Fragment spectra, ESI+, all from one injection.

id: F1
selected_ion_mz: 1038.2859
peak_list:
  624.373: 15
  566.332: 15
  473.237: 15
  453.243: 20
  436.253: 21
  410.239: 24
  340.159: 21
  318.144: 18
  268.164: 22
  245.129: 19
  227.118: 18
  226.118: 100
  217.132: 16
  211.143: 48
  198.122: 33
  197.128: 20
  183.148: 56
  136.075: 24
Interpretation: Formula: undetermined. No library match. Eluted at 299 s.

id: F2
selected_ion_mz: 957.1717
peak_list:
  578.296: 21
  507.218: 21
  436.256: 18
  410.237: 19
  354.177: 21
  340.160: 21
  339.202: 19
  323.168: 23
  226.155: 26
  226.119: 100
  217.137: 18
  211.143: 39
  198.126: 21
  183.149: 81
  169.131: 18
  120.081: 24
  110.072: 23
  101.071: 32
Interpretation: Small ions: 120.081 C8H10N+, 101.071 C4H9N2O+. Often a marker: 120.081 (phenylalanine immonium); isomers are possible. Formula: undetermined. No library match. Eluted at 306 s.

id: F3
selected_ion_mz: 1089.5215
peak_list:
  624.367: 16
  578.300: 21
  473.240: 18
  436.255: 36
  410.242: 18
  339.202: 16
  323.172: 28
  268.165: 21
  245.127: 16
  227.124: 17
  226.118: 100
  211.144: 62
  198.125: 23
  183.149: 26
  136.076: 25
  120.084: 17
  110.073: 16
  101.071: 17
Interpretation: Small ions: 136.076 C8H10NO+, 101.071 C4H9N2O+. Often a marker: 136.076 (tyrosine immonium); isomers are possible. Formula: undetermined. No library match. Eluted at 303 s.

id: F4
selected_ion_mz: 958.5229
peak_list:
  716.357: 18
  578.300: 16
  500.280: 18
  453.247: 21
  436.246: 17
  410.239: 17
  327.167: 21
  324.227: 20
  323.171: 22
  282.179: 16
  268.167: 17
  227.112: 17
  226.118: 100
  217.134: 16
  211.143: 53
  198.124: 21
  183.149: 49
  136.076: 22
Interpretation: Small ions: 136.076 C8H10NO+. Often a marker: 136.076 (tyrosine immonium); isomers are possible. Formula: undetermined. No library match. Eluted at 299 s.

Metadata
Organism or sample type: Homo sapiens
Mass spectrometer: maXis
Sample metadata: extract: methanol-water (4:1); material: breast milk; method: positive ESI, C18 RP-UPLC, maXis Impact, 10 uL injection; clinical group: healthy
MassIVE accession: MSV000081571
